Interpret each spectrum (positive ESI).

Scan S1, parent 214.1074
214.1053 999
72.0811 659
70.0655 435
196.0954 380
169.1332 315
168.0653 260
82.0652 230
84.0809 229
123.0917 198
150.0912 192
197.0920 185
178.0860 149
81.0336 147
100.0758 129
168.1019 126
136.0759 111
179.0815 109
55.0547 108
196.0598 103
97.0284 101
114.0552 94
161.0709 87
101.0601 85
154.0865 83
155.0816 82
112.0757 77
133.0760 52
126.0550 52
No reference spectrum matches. Formula: undetermined. Losses from the precursor: 2 H2O to 178.0860, C2H6O to 168.0653, CH2O2 + H2O to 150.0912, C5H8O4 to 82.0652. Small ions: 168.0653 C8H10NO3+, 155.0816 C7H11N2O2+, 154.0865 C8H12NO2+, 150.0912 C9H12NO+, 136.0759 C8H10NO+, 133.0760 C8H9N2+, 126.0550 C6H8NO2+, 123.0917 C7H11N2+, 114.0552 C5H8NO2+, 112.0757 C6H10NO+, 101.0601 C5H9O2+, 100.0758 C5H10NO+, 97.0284 C5H5O2+, 84.0809 C5H10N+, 82.0652 C5H8N+, 81.0336 C5H5O+, 72.0811 C4H10N+, 70.0655 C4H8N+, 55.0547 C4H7+. Eluted at 0.3 min.

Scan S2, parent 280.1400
262.1290 999 C11H20NO6+ loss of H2O
101.0598 264 C5H9O2+ loss of C6H13NO5
84.0809 256 C5H10N+ loss of C6H12O7
244.1174 226 C11H18NO5+ loss of 2 H2O
112.0755 116 C6H10NO+ loss of C5H12O6
130.0863 116 C6H12NO2+ loss of C5H10O5
100.0760 104 C5H10NO+ loss of C6H12O6
196.0970 98 C10H14NO3+ loss of CH8O4
87.0442 97 C4H7O2+ loss of C7H15NO5
262.1535 96
208.0956 92
142.0859 82 C7H12NO2+ loss of C4H10O5
262.0898 78
194.0811 78 C10H12NO3+ loss of CH10O4
118.0862 77 C5H12NO2+ loss of C6H10O5
72.0811 65 C4H10N+
127.0212 60
116.0705 59 C5H10NO2+ loss of C6H12O5
120.0809 58 C8H10N+ loss of C3H12O7
274.0401 55
262.0999 52
263.1026 50
176.9662 49
112.0575 46
81.0334 45 C5H5O+ loss of C6H17NO6
70.0653 45 C4H8N+
55.0547 44 C4H7+
110.0716 43
Best ion formula, uncertain: C11H22NO7+. This scan alone may not settle the call. Eluted at 0.4 min.
Structure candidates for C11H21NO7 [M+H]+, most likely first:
N-(1-Deoxy-1-fructosyl)valine, CC(C)C(NCC1(O)OC(CO)C(O)C1O)C(=O)O 0.06
CC(C)C(NCC(=O)C(O)C(O)C(O)CO)C(=O)O 0.05
N-(1-deoxy-fructopyranos-1-yl)-valine betaine, CC(C)C(NCC1(O)OCC(O)C(O)C1O)C(=O)O 0.04
not listed 0.85

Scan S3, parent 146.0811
83.0492 999 C5H7O+ loss of CH5NO2
110.0601 318 C6H8NO+ loss of 2 H2O
74.0603 126 C3H8NO+ loss of C3H4O2
91.0544 95
86.0966 87
119.0490 78
128.9509 72
84.0809 45 C5H10N+ loss of CH2O3
146.0810 44 C6H12NO3+ (precursor)
82.0654 35
118.0651 35
84.0525 31
Ion C6H12NO3+, likely [M+H]+ of C6H11NO3; structure open. Eluted at 2.2 min.

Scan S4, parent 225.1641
225.1637 999 C17H21+ (precursor)
183.1169 154 C14H15+ loss of C3H6
169.1010 141 C13H13+ loss of C4H8
83.0856 69 C6H11+ loss of C11H10
185.1722 67
81.0700 58 C6H9+ loss of C11H12
Best ion formula, uncertain: C17H21+. Eluted at 4.4 min.

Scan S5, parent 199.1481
199.1485 999 C15H19+ (precursor)
74.0968 543
157.1008 348 C12H13+ loss of C3H6
171.1169 317 C13H15+ loss of C2H4
100.0758 191
143.0854 100 C11H11+ loss of C4H8
184.1242 63 C14H16+•
141.9459 50
66.9645 44
105.0697 42 C8H9+ loss of C7H10
Ion formula C15H19+; adduct and structure open. Eluted at 7.0 min.

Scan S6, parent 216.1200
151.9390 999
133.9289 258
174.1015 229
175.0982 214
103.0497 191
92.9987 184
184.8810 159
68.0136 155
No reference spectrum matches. Formula: undetermined. Eluted at 11.8 min.

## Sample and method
Sample origin: Mus musculus
MS platform: Q Exactive
Social defeat: SHC
Time: day 48
Method: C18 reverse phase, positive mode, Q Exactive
Strain: C57BL/6N
Treatment: vehicle (borate-buffered saline)
Latitude and longitude as deposited: 40.10 N, 107.25 W
Setting: chronic disruption of rhythms
Material: feces
Dataset: ONR Primary - Stool
